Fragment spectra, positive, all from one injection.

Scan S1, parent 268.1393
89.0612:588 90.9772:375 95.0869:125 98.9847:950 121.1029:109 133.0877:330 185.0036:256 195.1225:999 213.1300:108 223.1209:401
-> Tentative composition C10H22NO7+. The call may need more than this one scan. Some main peaks are unassigned, so the spectrum may be mixed. Eluted at 434 s.

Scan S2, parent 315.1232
105.0338:167[C7H5O+] 123.1185:41 149.0598:999[C9H9O2+] 150.0631:113
-> Likely Diethylene glycol dibenzoate, O=C(OCCOCCOC(=O)c1ccccc1)c1ccccc1 or a close isomer (C18H18O5, [M+H]+). Eluted at 414 s.
Chance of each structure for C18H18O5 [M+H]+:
  Diethylene glycol dibenzoate, O=C(OCCOCCOC(=O)c1ccccc1)c1ccccc1 (0.42)
  not listed (0.58)

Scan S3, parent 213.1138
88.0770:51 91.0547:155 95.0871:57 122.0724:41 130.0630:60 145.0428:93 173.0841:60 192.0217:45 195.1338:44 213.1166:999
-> By mass alone: 91.0547 C7H7+. Often a marker: 91.0547 (benzyl or tropylium); isomers are possible. Eluted at 436 s.

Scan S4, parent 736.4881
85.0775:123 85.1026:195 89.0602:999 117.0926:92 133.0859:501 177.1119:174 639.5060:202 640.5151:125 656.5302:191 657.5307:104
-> Mass differences fit SO3 to 656.5302. By mass alone: 133.0859 C6H13O3+, 89.0602 C4H9O2+. Often a marker: 133.0859 (polyethylene glycol unit), 89.0602 (polyethylene glycol unit); isomers are possible. Eluted at 393 s.

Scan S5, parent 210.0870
86.0615:60 91.0557:110 105.0350:63 110.0727:66 124.0871:88[C6H10N3+ (loss of C3H2O3)] 149.0597:127 150.0662:330[C7H8N3O+ (loss of C2H4O2)] 150.1044:51 168.0767:999[C7H10N3O2+ (loss of C2H2O)] 169.0822:65
-> Tentative composition C9H12N3O3+. Eluted at 436 s.

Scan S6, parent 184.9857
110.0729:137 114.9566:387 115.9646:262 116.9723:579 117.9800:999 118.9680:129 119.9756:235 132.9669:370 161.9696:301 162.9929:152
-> Reads as inorganic or metal-containing ion. Eluted at 424 s.

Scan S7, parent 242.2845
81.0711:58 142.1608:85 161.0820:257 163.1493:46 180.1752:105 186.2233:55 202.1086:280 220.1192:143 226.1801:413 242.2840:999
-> Tentative composition C16H36N+. Some main peaks are unassigned, so the spectrum may be mixed. Eluted at 418 s.

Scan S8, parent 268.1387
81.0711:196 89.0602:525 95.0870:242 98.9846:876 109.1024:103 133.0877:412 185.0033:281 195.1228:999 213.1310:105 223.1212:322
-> Tentative composition C10H22NO7+. The call may need more than this one scan. Eluted at 395 s.

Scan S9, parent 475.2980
251.0464:735[C12H12O4P+] 252.0548:87 291.1187:122 307.1094:614[C16H20O4P+] 308.1187:122 347.1774:242[C20H28O3P+] 363.1717:999[C20H28O4P+] 364.1762:274 403.2472:103 419.2345:188[C24H36O4P+ (loss of C4H8)]
-> Ion C28H44O4P+, likely [M+H]+ of C28H43O4P; structure open. Class: Organic phosphoric acids and derivatives. Eluted at 394 s.
Chance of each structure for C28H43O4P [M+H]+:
  bis(2,4-ditert-butylphenyl) hydrogen phosphate, CC(C)(C)c1ccc(OP(=O)(O)Oc2ccc(C(C)(C)C)cc2C(C)(C)C)c(C(C)(C)C)c1 (0.30)
  bis(2,6-ditert-butylphenyl) hydrogen phosphate, CC(C)(C)c1cccc(C(C)(C)C)c1OP(=O)(O)Oc1c(C(C)(C)C)cccc1C(C)(C)C (0.07)
  CC(C)(C)CC(C)(C)c1ccc(OP(=O)(O)Oc2ccc(C(C)(C)CC(C)(C)C)cc2)cc1 (0.04)
  bis(3,5-ditert-butylphenyl) hydrogen phosphate, CC(C)(C)c1cc(OP(=O)(O)Oc2cc(C(C)(C)C)cc(C(C)(C)C)c2)cc(C(C)(C)C)c1 (0.03)
  not listed (0.56)

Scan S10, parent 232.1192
83.0609:426[C4H7N2+] 107.0619:120 148.0868:256[C8H10N3+ (loss of C3H4N2O)] 149.0837:83 150.0662:999[C7H8N3O+ (loss of C4H6N2)] 151.0714:92 167.0063:109 188.0947:69 190.1114:87 232.1194:480[precursor]
-> Tentative composition C11H14N5O+. The call may need more than this one scan. Eluted at 412 s.

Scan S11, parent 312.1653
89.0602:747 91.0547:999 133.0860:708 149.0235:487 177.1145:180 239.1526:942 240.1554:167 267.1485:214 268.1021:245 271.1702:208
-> By mass alone: 133.0860 C6H13O3+, 91.0547 C7H7+, 89.0602 C4H9O2+. Often a marker: 133.0860 (polyethylene glycol unit), 91.0547 (benzyl or tropylium), 89.0602 (polyethylene glycol unit); isomers are possible. Eluted at 418 s.

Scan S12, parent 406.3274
87.0455:358 89.0602:424 133.0868:97 175.0985:165 195.1249:73 269.0418:108 360.3235:789[C22H43NNaO+ (loss of CH2O2)] 361.3345:175 391.3439:79 406.3285:999[precursor]
-> Tentative composition C23H45NNaO3+. A better scan would help confirm this. Eluted at 432 s.
Chance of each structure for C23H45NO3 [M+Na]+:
  Serinolamide A, CCCCCCCCCCCCCC=CCCC(=O)N(C)C(CO)COC (0.18)
  not listed (0.82)

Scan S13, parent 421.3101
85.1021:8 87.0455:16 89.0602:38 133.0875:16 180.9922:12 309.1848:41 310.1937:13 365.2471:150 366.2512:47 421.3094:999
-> Mass differences fit C4H8 to 365.2471. By mass alone: 89.0602 C4H9O2+. Often a marker: 89.0602 (polyethylene glycol unit); isomers are possible. Eluted at 396 s.

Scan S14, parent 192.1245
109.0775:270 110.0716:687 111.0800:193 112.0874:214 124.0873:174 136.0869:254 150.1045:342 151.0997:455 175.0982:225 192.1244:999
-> Composition C9H14N5+; not identified further. A better scan would help confirm this. Eluted at 398 s.

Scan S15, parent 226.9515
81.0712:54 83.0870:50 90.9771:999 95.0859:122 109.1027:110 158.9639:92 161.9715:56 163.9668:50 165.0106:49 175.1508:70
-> Reads as salt cluster ion (C3H3O6Na4+). Eluted at 429 s.

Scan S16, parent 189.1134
80.0501:454[C5H6N+] 107.0607:631[C6H7N2+ (loss of C4H6N2)] 108.0563:281[C5H6N3+ (loss of C5H7N)] 148.0869:763[C8H10N3+ (loss of C2H3N)] 148.9981:204 149.0253:220 149.0841:680 150.0905:228 167.0067:520 189.1136:999[precursor]
-> Tentative composition C10H13N4+. Eluted at 420 s.

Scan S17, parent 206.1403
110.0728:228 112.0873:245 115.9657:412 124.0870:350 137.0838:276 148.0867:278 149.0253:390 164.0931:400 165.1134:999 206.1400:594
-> Tentative composition C10H16N5+. The call may need more than this one scan. Eluted at 401 s.

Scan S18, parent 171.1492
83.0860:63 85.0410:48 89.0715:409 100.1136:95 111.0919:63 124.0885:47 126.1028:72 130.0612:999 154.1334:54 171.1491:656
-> Tentative composition C9H19N2O+. Eluted at 396 s.

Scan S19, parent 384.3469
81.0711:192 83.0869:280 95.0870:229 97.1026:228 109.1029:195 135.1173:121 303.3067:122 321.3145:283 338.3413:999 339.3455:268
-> Composition C23H46NO3+; not identified further. A better scan would help confirm this. Eluted at 412 s.

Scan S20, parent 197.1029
91.0548:327 110.0729:610 111.0933:171 112.0885:195 113.0825:669[C4H9N4+ (loss of C4H4O2)] 137.0840:910 151.0980:428[C7H11N4+ (loss of CH2O2)] 155.0927:767[C6H11N4O+ (loss of C2H2O)] 179.0927:999[C8H11N4O+ (loss of H2O)] 197.1037:327[precursor]
-> Ion C8H13N4O2+, likely [M+H]+ of C8H12N4O2; structure open. Eluted at 435 s.

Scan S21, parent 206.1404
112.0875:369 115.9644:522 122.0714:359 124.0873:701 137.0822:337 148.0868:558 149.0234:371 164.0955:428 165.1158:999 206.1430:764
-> By mass alone: 148.0868 C8H10N3+, 137.0822 C6H9N4+, 124.0873 C6H10N3+, 122.0714 C6H8N3+. Eluted at 424 s.

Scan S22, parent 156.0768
87.0568:90 97.0765:74[C5H9N2+ (loss of CHNO2)] 98.0479:631 102.0918:51 110.0716:999[C5H8N3+ (loss of CH2O2)] 111.0762:57 111.0919:39 114.0665:139[C4H8N3O+ (loss of C2H2O)] 114.1042:62 139.0741:472[C6H9N3O+•]
-> Ion C6H10N3O2+, likely [M+H]+ of C6H9N3O2; structure open. Eluted at 429 s.

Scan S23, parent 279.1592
91.0558:37 105.0714:40 149.0233:999[C8H5O3+] 150.0268:107 233.1335:46
-> [M+H]+ of C16H22O4; a weak lead is Dibutyl phthalate, CCCCOC(=O)c1ccccc1C(=O)OCCCC or something close to it. Class: Benzene and substituted derivatives. Eluted at 432 s.
Chance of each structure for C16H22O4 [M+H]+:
  Dibutyl phthalate, CCCCOC(=O)c1ccccc1C(=O)OCCCC (0.62)
  Diisobutyl phthalate, CC(C)COC(=O)c1ccccc1C(=O)OCC(C)C (0.11)
  not listed (0.27)

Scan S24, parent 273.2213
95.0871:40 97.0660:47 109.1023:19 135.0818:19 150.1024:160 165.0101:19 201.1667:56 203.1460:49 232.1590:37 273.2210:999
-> Ion C19H29O+, likely [M+H]+ of C19H28O; structure open. Eluted at 397 s.

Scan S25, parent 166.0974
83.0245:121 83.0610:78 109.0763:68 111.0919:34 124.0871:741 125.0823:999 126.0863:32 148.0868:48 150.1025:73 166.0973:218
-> Ion C8H12N3O+, likely [M+H]+ of C8H11N3O; structure open. Eluted at 426 s.

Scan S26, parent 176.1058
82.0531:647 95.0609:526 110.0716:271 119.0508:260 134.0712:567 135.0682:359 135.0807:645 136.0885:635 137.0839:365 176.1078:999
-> By mass alone: 135.0807 C9H11O+, 134.0712 C7H8N3+, 110.0716 C5H8N3+. Often a marker: 110.0716 (histidine immonium); isomers are possible. Eluted at 421 s.

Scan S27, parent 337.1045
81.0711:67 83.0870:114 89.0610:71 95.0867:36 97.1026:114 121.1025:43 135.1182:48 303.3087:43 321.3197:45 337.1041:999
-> Tentative composition C18H18NaO5+. Eluted at 419 s.

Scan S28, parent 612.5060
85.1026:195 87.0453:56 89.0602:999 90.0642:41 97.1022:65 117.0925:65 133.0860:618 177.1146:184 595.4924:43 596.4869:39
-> By mass alone: 133.0860 C6H13O3+, 89.0602 C4H9O2+. Often a marker: 133.0860 (polyethylene glycol unit), 89.0602 (polyethylene glycol unit); isomers are possible. Eluted at 394 s.

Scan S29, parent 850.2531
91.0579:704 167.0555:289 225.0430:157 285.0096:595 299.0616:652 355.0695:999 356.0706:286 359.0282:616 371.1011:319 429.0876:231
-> Reads as siloxane background ion. Eluted at 411 s.

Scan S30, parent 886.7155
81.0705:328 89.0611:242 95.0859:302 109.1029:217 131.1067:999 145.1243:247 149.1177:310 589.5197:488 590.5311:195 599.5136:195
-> By mass alone: 149.1177 C7H17O3+, 131.1067 C7H15O2+, 95.0859 C7H11+, 81.0705 C6H9+. Eluted at 411 s.

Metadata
Source: Homo sapiens
Acquired on: Q Exactive
Study design: Skin and clothing surfaces of volunteers were swabbed to map the chemicals found on the body and belongings. Samples from head, hands, face, pants and shoes were collected from several volunteers and analyzed by untargeted MS/MS.
Preparation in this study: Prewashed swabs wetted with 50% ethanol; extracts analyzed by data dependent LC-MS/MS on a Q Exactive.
Extract: 50% ethanol swab
Material: skin and surface swab
Title: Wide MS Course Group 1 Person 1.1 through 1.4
